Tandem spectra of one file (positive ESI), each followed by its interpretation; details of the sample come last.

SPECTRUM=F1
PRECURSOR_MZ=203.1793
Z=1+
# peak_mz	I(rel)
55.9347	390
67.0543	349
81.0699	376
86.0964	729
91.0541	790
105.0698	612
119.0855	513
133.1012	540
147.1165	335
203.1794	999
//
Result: Precursor loses C4H8 to 147.1165. Small ions: 147.1165 C11H15+, 133.1012 C10H13+, 119.0855 C9H11+, 105.0698 C8H9+, 91.0541 C7H7+, 81.0699 C6H9+, 67.0543 C5H7+. It comes off at 0.2 min.

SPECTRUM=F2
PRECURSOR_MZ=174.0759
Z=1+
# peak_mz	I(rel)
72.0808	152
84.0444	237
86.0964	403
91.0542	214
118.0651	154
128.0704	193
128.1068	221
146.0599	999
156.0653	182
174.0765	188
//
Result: Composition C7H12NO4+; not identified further. It comes off at 0.2 min.

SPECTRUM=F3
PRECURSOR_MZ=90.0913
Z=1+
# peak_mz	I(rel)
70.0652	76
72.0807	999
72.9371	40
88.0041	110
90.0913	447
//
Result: [M+H]+ of C4H11NO, probably Dimethylethanolamine, CN(C)CCO. (p = 0.74). It comes off at 0.2 min.
Assigned peaks: 72.0807 = C4H10N+ (H2O lost); 90.0913 = C4H12NO+ (precursor)
Ranked candidates for C4H11NO [M+H]+: 0.74 Dimethylethanolamine, CN(C)CCO; 0.04 1-(dimethylamino)ethanol, CC(O)N(C)C; 0.03 1-(methylamino)propan-2-ol, CNCC(C)O; 0.19 something else

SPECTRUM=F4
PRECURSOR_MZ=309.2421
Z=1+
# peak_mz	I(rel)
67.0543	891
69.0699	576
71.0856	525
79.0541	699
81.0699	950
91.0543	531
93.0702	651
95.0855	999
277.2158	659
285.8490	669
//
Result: Tentatively the lipid FA 18:3;O methyl ester (C19H32O3, [M+H]+). (p = 0.61). It comes off at 0.2 min.
Assigned peaks: 67.0543 = C5H7+; 69.0699 = C5H9+; 71.0856 = C5H11+; 79.0541 = C6H7+; 81.0699 = C6H9+; 91.0543 = C7H7+; 93.0702 = C7H9+; 95.0855 = C7H11+; 277.2158 = C18H29O2+ (CH4O lost)

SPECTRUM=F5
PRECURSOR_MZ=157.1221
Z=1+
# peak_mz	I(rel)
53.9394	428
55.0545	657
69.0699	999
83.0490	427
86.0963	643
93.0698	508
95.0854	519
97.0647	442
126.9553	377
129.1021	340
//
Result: Small ions: 129.1021 C6H13N2O+, 97.0647 C6H9O+, 95.0854 C7H11+, 86.0963 C5H12N+, 83.0490 C5H7O+, 69.0699 C5H9+, 55.0545 C4H7+. It comes off at 0.2 min.

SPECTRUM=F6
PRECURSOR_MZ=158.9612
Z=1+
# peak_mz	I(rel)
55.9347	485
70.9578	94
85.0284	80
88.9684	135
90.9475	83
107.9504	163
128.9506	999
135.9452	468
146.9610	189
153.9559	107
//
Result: Likely inorganic or metal-containing ion. (p = 0.80). It comes off at 0.2 min.

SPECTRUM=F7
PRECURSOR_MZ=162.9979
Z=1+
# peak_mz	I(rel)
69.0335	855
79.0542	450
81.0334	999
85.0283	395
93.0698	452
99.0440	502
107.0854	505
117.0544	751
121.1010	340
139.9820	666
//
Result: Likely inorganic or metal-containing ion. A better scan would help confirm this. (p = 0.78). It comes off at 0.2 min.

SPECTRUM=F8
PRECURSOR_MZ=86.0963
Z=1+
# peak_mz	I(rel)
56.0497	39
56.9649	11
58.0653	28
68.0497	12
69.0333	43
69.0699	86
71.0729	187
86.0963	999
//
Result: Composition C5H12N+; not identified further. A better scan would help confirm this. (p = 0.98). It comes off at 0.2 min.
Assigned peaks: 56.0497 = C3H6N+ (C2H6 lost); 58.0653 = C3H8N+ (C2H4 lost); 69.0699 = C5H9+ (NH3 lost); 86.0963 = C5H12N+ (precursor)

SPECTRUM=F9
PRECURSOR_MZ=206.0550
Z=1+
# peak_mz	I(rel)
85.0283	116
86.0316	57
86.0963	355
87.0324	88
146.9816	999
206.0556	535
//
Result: [M+Na]+ of C5H14NO4P, probably Phosphocholine, C[N+](C)(C)CCOP(=O)([O-])O. Class: Organic phosphoric acids and derivatives. (p = 0.90). It comes off at 0.3 min.
Assigned peaks: 86.0963 = C5H12N+ (H2NaO4P lost); 146.9816 = C2H5NaO4P+ (C3H9N lost); 206.0556 = C5H14NNaO4P+ (precursor)
Ranked candidates for C5H14NO4P [M+Na]+: 0.90 Phosphocholine, C[N+](C)(C)CCOP(=O)([O-])O; 0.10 something else

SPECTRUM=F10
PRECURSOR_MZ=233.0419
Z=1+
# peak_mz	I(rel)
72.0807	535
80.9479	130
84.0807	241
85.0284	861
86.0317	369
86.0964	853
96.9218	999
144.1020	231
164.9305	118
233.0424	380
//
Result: Small ions: 85.0284 C4H5O2+, 84.0807 C5H10N+, 72.0807 C4H10N+. It comes off at 0.3 min.

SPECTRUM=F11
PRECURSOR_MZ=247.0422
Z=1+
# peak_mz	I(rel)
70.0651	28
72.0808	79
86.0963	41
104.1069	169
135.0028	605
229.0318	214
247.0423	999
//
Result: Best ion formula, uncertain: C7H12NaO8+. It comes off at 0.3 min.

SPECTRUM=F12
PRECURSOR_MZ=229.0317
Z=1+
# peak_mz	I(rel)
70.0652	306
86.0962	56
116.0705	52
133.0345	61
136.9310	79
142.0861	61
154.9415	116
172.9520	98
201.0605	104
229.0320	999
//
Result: Unknown. It comes off at 0.3 min.

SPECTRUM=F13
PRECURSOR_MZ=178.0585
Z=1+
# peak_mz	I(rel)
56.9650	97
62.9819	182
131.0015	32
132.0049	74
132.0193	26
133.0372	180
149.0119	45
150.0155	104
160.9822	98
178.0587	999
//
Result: Composition C6H9N3NaO2+; not identified further. A better scan would help confirm this. It comes off at 0.3 min.

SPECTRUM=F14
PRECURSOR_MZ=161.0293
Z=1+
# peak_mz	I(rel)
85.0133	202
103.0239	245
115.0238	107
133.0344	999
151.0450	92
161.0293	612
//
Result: Reads as magnesium adduct ion (MgC4H9O5+). (p = 0.59). It comes off at 0.3 min.

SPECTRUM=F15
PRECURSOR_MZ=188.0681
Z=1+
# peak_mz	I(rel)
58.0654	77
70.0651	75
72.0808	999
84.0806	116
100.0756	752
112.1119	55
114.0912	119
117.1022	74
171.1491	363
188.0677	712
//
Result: Best ion formula, uncertain: C9H11NNaO2+. This ion alone may not settle the call. It comes off at 0.3 min.

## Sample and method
Species: Mus musculus
Instrument: Q Exactive
Material: stomach tissue
Stomach position: right
Time: 89 days
Health: Chagas disease (infected)
Method: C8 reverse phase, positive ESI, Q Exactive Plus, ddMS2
Study: Mice GIMap Stomach Positive
